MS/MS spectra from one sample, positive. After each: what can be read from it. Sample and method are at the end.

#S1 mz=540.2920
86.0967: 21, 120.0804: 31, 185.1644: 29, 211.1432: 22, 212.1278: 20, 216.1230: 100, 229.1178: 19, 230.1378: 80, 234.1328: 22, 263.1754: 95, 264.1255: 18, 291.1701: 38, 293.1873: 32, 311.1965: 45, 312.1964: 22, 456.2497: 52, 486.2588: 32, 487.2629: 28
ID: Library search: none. No confident formula. Precursor loses 3 H2O to 486.2588. By mass alone: 120.0804 C8H10N+, 86.0967 C5H12N+. Often a marker: 120.0804 (phenylalanine immonium), 86.0967 (leucine or isoleucine immonium); isomers are possible. tR 2.8 min.

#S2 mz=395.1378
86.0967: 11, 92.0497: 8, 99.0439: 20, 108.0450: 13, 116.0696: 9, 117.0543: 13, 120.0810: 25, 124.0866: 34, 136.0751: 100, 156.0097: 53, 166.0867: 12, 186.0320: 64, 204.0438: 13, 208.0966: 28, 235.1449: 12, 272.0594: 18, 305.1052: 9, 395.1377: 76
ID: Best ion formula, uncertain: C17H23N4O5S+. Estimated probability 0.56. tR 2.6 min.
Annotated peaks: 395.1377: precursor; 305.1052: C14H17N4O2S+ (C3H6O3 lost); 272.0594: C11H14NO5S+; 235.1449: C13H19N2O2+; 208.0966: C11H14NO3+; 166.0867: C9H12NO2+; 136.0751: C8H10NO+; 124.0866: C6H10N3+; 120.0810: C8H10N+; 117.0543: C5H9O3+; 116.0696: C5H10NO2+; 108.0450: C6H6NO+; 99.0439: C5H7O2+; 92.0497: C6H6N+; 86.0967: C5H12N+

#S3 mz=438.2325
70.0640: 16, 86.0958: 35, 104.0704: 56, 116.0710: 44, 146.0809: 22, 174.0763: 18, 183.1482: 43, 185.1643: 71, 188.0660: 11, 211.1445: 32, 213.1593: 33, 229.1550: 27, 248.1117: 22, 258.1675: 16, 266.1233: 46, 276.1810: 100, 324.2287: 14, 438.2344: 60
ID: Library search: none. No confident formula. Precursor loses C6H10O5 to 276.1810, C6H12O6 to 258.1675. By mass alone: 146.0809 C6H12NO3+, 116.0710 C5H10NO2+, 104.0704 C4H10NO2+, 86.0958 C5H12N+, 70.0640 C4H8N+. Often a marker: 86.0958 (leucine or isoleucine immonium), 70.0640 (proline immonium); isomers are possible. tR 2.9 min.

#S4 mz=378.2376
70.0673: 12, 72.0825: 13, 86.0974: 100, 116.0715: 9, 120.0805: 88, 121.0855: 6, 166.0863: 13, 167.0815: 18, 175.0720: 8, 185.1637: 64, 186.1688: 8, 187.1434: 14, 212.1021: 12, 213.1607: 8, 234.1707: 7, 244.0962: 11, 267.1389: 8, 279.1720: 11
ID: Ion formula C20H32N3O4+; adduct and structure open. Estimated probability 1.00. tR 2.8 min.
Annotated peaks: 267.1389: C18H19O2+; 234.1707: C11H24NO4+; 212.1021: C9H14N3O3+; 187.1434: C9H19N2O2+; 185.1637: C10H21N2O+; 175.0720: C6H11N2O4+; 167.0815: C8H11N2O2+; 166.0863: C9H12NO2+; 120.0805: C8H10N+

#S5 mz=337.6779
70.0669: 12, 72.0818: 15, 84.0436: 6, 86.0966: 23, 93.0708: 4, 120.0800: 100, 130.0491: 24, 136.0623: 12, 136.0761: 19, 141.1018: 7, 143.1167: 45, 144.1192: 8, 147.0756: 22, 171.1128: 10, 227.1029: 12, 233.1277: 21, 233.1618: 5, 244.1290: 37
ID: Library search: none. No confident formula. By mass alone: 136.0761 C8H10NO+, 130.0491 C5H8NO3+, 120.0800 C8H10N+, 86.0966 C5H12N+, 72.0818 C4H10N+. Often a marker: 136.0761 (tyrosine immonium), 120.0800 (phenylalanine immonium), 86.0966 (leucine or isoleucine immonium); isomers are possible. tR 2.4 min.

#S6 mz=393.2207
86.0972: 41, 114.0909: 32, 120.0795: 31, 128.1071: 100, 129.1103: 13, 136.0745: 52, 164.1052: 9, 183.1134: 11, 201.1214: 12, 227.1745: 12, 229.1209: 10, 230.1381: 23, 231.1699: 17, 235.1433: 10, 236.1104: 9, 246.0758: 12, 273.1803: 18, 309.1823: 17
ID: Likely formula C17H32N2O8 ([M+H]+, ion C17H33N2O8+). This scan alone may not settle the call. Estimated probability 0.79. tR 2.8 min.
Annotated peaks: 273.1803: C13H25N2O4+; 236.1104: C9H18NO6+; 231.1699: C11H23N2O3+; 230.1381: C11H20NO4+; 229.1209: C15H17O2+; 227.1745: C12H23N2O2+; 201.1214: C9H17N2O3+; 183.1134: C9H15N2O2+; 164.1052: C10H14NO+; 136.0745: C8H10NO+; 128.1071: C7H14NO+; 120.0795: C8H10N+; 114.0909: C6H12NO+; 86.0972: C5H12N+

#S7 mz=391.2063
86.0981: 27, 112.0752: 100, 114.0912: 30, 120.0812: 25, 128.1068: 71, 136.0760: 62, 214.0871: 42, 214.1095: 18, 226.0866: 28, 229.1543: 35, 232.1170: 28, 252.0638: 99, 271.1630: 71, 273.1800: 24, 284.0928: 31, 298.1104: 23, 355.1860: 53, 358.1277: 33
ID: Likely formula C17H30N2O8 ([M+H]+, ion C17H31N2O8+). This scan alone may not settle the call. Estimated probability 0.90. tR 2.7 min.
Annotated peaks: 355.1860: C17H27N2O6+ (2 H2O lost); 273.1800: C13H25N2O4+; 271.1630: C13H23N2O4+; 232.1170: C10H18NO5+; 229.1543: C11H21N2O3+; 214.0871: C13H12NO2+; 136.0760: C8H10NO+; 128.1068: C7H14NO+; 120.0812: C8H10N+; 114.0912: C6H12NO+; 112.0752: C6H10NO+

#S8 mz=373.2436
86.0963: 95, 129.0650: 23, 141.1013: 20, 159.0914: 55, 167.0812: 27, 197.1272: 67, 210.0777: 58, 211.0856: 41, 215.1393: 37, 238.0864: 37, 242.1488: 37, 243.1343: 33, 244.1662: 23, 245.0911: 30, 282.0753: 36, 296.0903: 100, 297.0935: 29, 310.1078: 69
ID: Best ion formula, uncertain: C17H33N4O5+. Estimated probability 0.56. tR 2.5 min.
Annotated peaks: 243.1343: C11H19N2O4+; 242.1488: C11H20N3O3+; 215.1393: C10H19N2O3+; 197.1272: C10H17N2O2+; 167.0812: C8H11N2O2+; 159.0914: C10H11N2+; 141.1013: C7H13N2O+; 129.0650: C5H9N2O2+; 86.0963: C5H12N+

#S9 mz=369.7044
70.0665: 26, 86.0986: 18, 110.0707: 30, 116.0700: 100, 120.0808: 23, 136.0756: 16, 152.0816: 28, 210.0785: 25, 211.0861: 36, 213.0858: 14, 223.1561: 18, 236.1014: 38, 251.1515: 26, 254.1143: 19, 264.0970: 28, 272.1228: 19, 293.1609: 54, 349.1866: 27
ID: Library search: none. No confident formula. By mass alone: 120.0808 C8H10N+, 116.0700 C5H10NO2+. Often a marker: 120.0808 (phenylalanine immonium); isomers are possible. tR 2.9 min.

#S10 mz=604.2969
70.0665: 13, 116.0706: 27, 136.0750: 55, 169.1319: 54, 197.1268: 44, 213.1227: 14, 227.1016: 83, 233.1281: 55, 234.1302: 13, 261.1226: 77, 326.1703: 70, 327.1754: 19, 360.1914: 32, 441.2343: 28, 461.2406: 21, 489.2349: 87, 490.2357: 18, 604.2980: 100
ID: [M+H]+ of C29H41N5O9; probably beta-casochemotide-1, CC(C)C(NC(=O)C1CCCN1C(=O)C(N)Cc1ccc(O)cc1)C(=O)NC(CCC(=O)O)C(=O)N1CCCC1C(=O)O or a near isomer. Estimated probability 0.73. tR 2.5 min.
Annotated peaks: 604.2980: precursor; 326.1703: C15H24N3O5+; 261.1226: C14H17N2O3+; 233.1281: C13H17N2O2+; 227.1016: C10H15N2O4+; 213.1227: C10H17N2O3+; 197.1268: C10H17N2O2+; 169.1319: C9H17N2O+; 136.0750: C8H10NO+; 116.0706: C5H10NO2+
Structure candidates for C29H41N5O9 [M+H]+, most likely first: beta-casochemotide-1, CC(C)C(NC(=O)C1CCCN1C(=O)C(N)Cc1ccc(O)cc1)C(=O)NC(CCC(=O)O)C(=O)N1CCCC1C(=O)O, p=73%; not listed, p=27%

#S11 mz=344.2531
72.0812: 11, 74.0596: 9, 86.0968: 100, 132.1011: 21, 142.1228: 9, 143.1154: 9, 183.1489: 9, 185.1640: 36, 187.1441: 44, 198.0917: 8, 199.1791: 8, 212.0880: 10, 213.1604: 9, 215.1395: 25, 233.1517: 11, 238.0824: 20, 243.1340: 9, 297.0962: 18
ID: Tentatively Val-Ile-Ile, CCC(C)C(NC(=O)C(NC(=O)C(N)C(C)C)C(C)CC)C(=O)O or a related isomer (C17H33N3O4, [M+H]+). Estimated probability 0.51. tR 2.6 min.
Annotated peaks: 243.1340: C11H19N2O4+; 233.1517: C15H21O2+; 215.1395: C10H19N2O3+; 213.1604: C11H21N2O2+; 199.1791: C11H23N2O+; 187.1441: C9H19N2O2+; 185.1640: C10H21N2O+; 183.1489: C10H19N2O+; 142.1228: C8H16NO+; 132.1011: C6H14NO2+; 86.0968: C5H12N+; 74.0596: C3H8NO+; 72.0812: C4H10N+

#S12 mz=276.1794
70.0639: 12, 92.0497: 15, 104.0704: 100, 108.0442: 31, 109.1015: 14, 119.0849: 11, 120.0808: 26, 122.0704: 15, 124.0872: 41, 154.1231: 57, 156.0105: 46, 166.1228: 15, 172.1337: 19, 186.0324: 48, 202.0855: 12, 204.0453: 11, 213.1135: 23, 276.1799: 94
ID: Best ion formula, uncertain: C13H26NO5+. Estimated probability 0.50. tR 2.5 min.
Annotated peaks: 276.1799: precursor; 172.1337: C9H18NO2+; 166.1228: C10H16NO+; 154.1231: C9H16NO+; 120.0808: C8H10N+; 119.0849: C9H11+; 109.1015: C8H13+; 108.0442: C6H6NO+; 104.0704: C4H10NO2+; 92.0497: C6H6N+; 70.0639: C4H8N+

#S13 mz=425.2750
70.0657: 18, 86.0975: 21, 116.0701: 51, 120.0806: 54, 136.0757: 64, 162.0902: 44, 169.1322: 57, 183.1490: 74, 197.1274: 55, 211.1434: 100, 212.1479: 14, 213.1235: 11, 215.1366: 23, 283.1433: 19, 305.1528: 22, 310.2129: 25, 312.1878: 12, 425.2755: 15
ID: Best ion formula, uncertain: C21H37N4O5+. Estimated probability 0.56. tR 2.6 min.
Annotated peaks: 425.2755: precursor; 215.1366: C10H19N2O3+; 213.1235: C10H17N2O3+; 211.1434: C11H19N2O2+; 197.1274: C10H17N2O2+; 183.1490: C10H19N2O+; 169.1322: C9H17N2O+; 162.0902: C10H12NO+; 136.0757: C8H10NO+; 120.0806: C8H10N+; 116.0701: C5H10NO2+; 70.0657: C4H8N+

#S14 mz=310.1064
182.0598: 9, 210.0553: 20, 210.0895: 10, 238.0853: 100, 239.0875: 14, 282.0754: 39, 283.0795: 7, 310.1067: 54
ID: Best ion formula, uncertain: C18H16NO4+. Estimated probability 0.58. tR 2.4 min.
Annotated peaks: 310.1067: precursor; 282.0754: C16H12NO4+ (C2H4 lost); 238.0853: C15H12NO2+ (C3H4O2 lost); 210.0895: C14H12NO+; 210.0553: C13H8NO2+; 182.0598: C12H8NO+

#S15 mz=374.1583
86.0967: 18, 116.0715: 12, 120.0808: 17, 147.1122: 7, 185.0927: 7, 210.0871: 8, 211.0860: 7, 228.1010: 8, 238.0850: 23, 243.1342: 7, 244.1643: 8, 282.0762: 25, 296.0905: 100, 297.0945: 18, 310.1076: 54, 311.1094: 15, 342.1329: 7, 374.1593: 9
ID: Likely formula C20H23NO6 ([M+H]+, ion C20H24NO6+). Estimated probability 0.88. tR 2.8 min.
Annotated peaks: 374.1593: precursor; 342.1329: C19H20NO5+ (CH4O lost); 310.1076: C18H16NO4+ (C2H8O2 lost); 296.0905: C17H14NO4+ (C3H10O2 lost); 238.0850: C15H12NO2+; 228.1010: C14H14NO2+; 120.0808: C8H10N+; 86.0967: C5H12N+

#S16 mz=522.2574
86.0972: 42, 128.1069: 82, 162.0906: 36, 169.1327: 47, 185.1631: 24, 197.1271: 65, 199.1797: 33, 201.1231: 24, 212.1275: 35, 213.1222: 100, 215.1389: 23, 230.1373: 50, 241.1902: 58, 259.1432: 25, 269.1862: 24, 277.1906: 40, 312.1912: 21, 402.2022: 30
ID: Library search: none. No confident formula. By mass alone: 86.0972 C5H12N+. Often a marker: 86.0972 (leucine or isoleucine immonium); isomers are possible. tR 2.9 min.

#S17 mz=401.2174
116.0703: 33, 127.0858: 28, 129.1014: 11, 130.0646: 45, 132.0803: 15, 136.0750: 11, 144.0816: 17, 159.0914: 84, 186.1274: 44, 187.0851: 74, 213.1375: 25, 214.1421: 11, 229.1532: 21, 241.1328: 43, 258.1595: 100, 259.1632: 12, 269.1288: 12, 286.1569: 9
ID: [M+H]+ of C21H28N4O4; probably CC(C)C(NC(=O)C(N)Cc1c[nH]c2ccccc12)C(=O)N1CCCC1C(=O)O or a near isomer. Likely class: Carboxylic acids and derivatives. Estimated probability 0.73. tR 2.7 min.
Annotated peaks: 269.1288: C16H17N2O2+; 258.1595: C15H20N3O+; 241.1328: C15H17N2O+; 229.1532: C11H21N2O3+; 213.1375: C14H17N2+; 187.0851: C11H11N2O+; 186.1274: C13H16N+; 159.0914: C10H11N2+; 136.0750: C8H10NO+; 132.0803: C9H10N+; 130.0646: C9H8N+; 129.1014: C6H13N2O+; 127.0858: C6H11N2O+; 116.0703: C5H10NO2+
Structure candidates for C21H28N4O4 [M+H]+, most likely first: CC(C)C(NC(=O)C(N)Cc1c[nH]c2ccccc12)C(=O)N1CCCC1C(=O)O, p=73%; not listed, p=27%

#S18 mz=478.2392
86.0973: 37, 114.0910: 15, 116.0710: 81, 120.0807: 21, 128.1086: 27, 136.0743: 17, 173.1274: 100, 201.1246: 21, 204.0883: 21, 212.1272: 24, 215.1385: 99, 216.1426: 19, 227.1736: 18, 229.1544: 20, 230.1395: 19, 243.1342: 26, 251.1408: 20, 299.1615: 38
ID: Likely formula C20H35N3O10 ([M+H]+, ion C20H36N3O10+). Estimated probability 0.79. tR 2.5 min.
Annotated peaks: 251.1408: C18H19O+; 243.1342: C11H19N2O4+; 230.1395: C11H20NO4+; 229.1544: C11H21N2O3+; 227.1736: C12H23N2O2+; 215.1385: C10H19N2O3+; 212.1272: C11H18NO3+; 173.1274: C8H17N2O2+; 136.0743: C8H10NO+; 120.0807: C8H10N+; 116.0710: C5H10NO2+; 114.0910: C6H12NO+; 86.0973: C5H12N+

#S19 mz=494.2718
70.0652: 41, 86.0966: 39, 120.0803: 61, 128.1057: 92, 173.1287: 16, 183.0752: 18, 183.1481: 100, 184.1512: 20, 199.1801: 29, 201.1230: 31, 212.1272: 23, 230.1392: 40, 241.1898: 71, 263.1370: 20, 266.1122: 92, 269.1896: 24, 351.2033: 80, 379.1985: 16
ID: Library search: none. No confident formula. By mass alone: 120.0803 C8H10N+, 86.0966 C5H12N+, 70.0652 C4H8N+. Often a marker: 120.0803 (phenylalanine immonium), 86.0966 (leucine or isoleucine immonium), 70.0652 (proline immonium); isomers are possible. tR 2.9 min.

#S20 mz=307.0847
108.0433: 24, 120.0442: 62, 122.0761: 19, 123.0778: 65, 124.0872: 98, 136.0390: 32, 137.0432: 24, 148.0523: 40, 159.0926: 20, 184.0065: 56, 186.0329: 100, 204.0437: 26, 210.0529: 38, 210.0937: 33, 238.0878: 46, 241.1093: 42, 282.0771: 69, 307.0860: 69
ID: Tentatively Cc1cc(C)nc(NS(=O)(=O)c2ccc(NC=O)cc2)n1 (C13H14N4O3S, [M+H]+). Estimated probability 0.54. tR 2.6 min.
Annotated peaks: 307.0860: precursor; 241.1093: C13H13N4O+ (H2O2S lost); 204.0437: C6H10N3O3S+; 186.0329: C6H8N3O2S+; 184.0065: C7H6NO3S+; 148.0523: C4H10N3OS+; 136.0390: C7H6NO2+; 124.0872: C6H10N3+; 120.0442: C7H6NO+; 108.0433: C6H6NO+
Structure candidates for C13H14N4O3S [M+H]+, most likely first: Cc1cc(C)nc(NS(=O)(=O)c2ccc(NC=O)cc2)n1, p=54%; formylsulfamethin, Cc1cc(NS(=O)(=O)c2ccc(NC=O)cc2)nc(C)n1, p=3%; not listed, p=43%

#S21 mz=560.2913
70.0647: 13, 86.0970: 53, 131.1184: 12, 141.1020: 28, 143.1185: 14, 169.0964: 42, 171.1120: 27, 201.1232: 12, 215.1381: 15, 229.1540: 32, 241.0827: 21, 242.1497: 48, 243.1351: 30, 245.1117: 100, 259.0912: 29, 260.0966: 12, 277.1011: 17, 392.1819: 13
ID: Likely formula C24H41N5O10 ([M+H]+, ion C24H42N5O10+). This scan alone may not settle the call. Estimated probability 0.90. tR 2.5 min.
Annotated peaks: 259.0912: C10H15N2O6+; 245.1117: C10H17N2O5+; 242.1497: C11H20N3O3+; 241.0827: C10H13N2O5+; 229.1540: C11H21N2O3+; 215.1381: C10H19N2O3+; 201.1232: C9H17N2O3+; 171.1120: C8H15N2O2+; 169.0964: C8H13N2O2+; 143.1185: C7H15N2O+; 141.1020: C7H13N2O+; 131.1184: C6H15N2O+; 86.0970: C5H12N+; 70.0647: C4H8N+
Structure candidates for C24H41N5O10 [M+H]+, most likely first: CCC(C)C(NC(=O)C(CCC(=O)O)NC(=O)C(N)C(C)O)C(=O)N1CCCC1C(=O)NC(C(=O)O)C(C)O (in silico), p=11%; CC(C)CC(NC(=O)C(CCC(=O)O)NC(=O)C(N)C(C)O)C(=O)N1CCCC1C(=O)NC(C(=O)O)C(C)O (in silico), p=7%; not listed, p=82%

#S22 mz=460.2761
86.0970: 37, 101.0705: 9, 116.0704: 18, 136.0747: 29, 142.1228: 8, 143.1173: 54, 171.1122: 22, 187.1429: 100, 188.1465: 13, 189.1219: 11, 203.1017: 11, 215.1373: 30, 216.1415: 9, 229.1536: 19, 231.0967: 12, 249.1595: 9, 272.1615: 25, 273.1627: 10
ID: Best ion formula, uncertain: C20H38N5O7+. Estimated probability 0.50. tR 2.4 min.
Annotated peaks: 249.1595: C14H21N2O2+; 231.0967: C9H15N2O5+; 229.1536: C11H21N2O3+; 215.1373: C10H19N2O3+; 203.1017: C8H15N2O4+; 189.1219: C8H17N2O3+; 187.1429: C9H19N2O2+; 171.1122: C8H15N2O2+; 143.1173: C7H15N2O+; 142.1228: C8H16NO+; 136.0747: C8H10NO+; 116.0704: C5H10NO2+; 101.0705: C4H9N2O+; 86.0970: C5H12N+

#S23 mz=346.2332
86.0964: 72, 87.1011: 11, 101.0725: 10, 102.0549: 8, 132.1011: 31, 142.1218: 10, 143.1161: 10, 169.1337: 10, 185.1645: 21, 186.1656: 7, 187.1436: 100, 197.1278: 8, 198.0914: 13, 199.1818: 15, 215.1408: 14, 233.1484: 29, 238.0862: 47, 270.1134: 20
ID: Likely formula C16H31N3O5 ([M+H]+, ion C16H32N3O5+). Estimated probability 0.74. tR 2.5 min.
Annotated peaks: 233.1484: C10H21N2O4+; 197.1278: C10H17N2O2+; 187.1436: C9H19N2O2+; 185.1645: C10H21N2O+; 169.1337: C9H17N2O+; 143.1161: C7H15N2O+; 142.1218: C8H16NO+; 132.1011: C6H14NO2+; 102.0549: C4H8NO2+; 86.0964: C5H12N+
Structure candidates for C16H31N3O5 [M+H]+, most likely first: Thr-Ile-Ile, CCC(C)C(NC(=O)C(NC(=O)C(N)C(C)O)C(C)CC)C(=O)O, p=30%; Thr-Leu-Ile, CCC(C)C(NC(=O)C(CC(C)C)NC(=O)C(N)C(C)O)C(=O)O, p=18%; Ile-Thr-Leu, CCC(C)C(N)C(=O)NC(C(=O)NC(CC(C)C)C(=O)O)C(C)O, p=6%; Thr-Leu-Leu, CC(C)CC(NC(=O)C(CC(C)C)NC(=O)C(N)C(C)O)C(=O)O, p=5%; Ile-Thr-Ile, CCC(C)C(N)C(=O)NC(C(=O)NC(C(=O)O)C(C)CC)C(C)O, p=4%; not listed, p=37%

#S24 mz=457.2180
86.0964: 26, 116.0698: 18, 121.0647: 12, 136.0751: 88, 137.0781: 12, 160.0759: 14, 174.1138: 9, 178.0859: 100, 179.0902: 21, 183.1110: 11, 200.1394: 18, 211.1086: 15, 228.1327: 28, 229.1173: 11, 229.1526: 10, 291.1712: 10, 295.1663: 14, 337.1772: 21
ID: Best ion formula, uncertain: C21H33N2O9+. This scan alone may not settle the call. Estimated probability 0.73. tR 2.9 min.
Annotated peaks: 291.1712: C16H23N2O3+; 229.1526: C11H21N2O3+; 229.1173: C10H17N2O4+; 183.1110: C9H15N2O2+; 178.0859: C10H12NO2+; 160.0759: C10H10NO+; 136.0751: C8H10NO+; 121.0647: C8H9O+; 116.0698: C5H10NO2+; 86.0964: C5H12N+

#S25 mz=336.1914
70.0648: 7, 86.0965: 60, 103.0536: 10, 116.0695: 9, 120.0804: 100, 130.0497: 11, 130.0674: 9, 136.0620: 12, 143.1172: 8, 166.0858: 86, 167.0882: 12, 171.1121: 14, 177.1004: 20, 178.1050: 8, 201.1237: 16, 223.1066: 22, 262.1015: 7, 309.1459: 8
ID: Best ion formula, uncertain: C17H26N3O4+. Estimated probability 0.69. tR 2.7 min.
Annotated peaks: 223.1066: C11H15N2O3+; 201.1237: C9H17N2O3+; 177.1004: C10H13N2O+; 171.1121: C8H15N2O2+; 166.0858: C9H12NO2+; 143.1172: C7H15N2O+; 130.0497: C5H8NO3+; 120.0804: C8H10N+; 116.0695: C5H10NO2+; 103.0536: C8H7+; 86.0965: C5H12N+; 70.0648: C4H8N+
Structure candidates for C17H25N3O4 [M+H]+, most likely first: Leu-Gly-Phe, CC(C)CC(N)C(=O)NCC(=O)NC(Cc1ccccc1)C(=O)O, p=22%; Gly-Leu-Phe, CC(C)CC(NC(=O)CN)C(=O)NC(Cc1ccccc1)C(=O)O, p=17%; Ile-Gly-Phe, CCC(C)C(N)C(=O)NCC(=O)NC(Cc1ccccc1)C(=O)O, p=9%; Phe-Gly-Leu, CC(C)CC(NC(=O)CNC(=O)C(N)Cc1ccccc1)C(=O)O, p=4%; not listed, p=48%

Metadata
Sample origin: Pseudomonas aeruginosa
Acquired on: impact
Sample metadata: porcine gastric mucin % w/v: 0.5; strain: PAO1; medium: Soothill artificial sputum medium; setting: static 24-well plate, 37 C; time: 72 h
Project: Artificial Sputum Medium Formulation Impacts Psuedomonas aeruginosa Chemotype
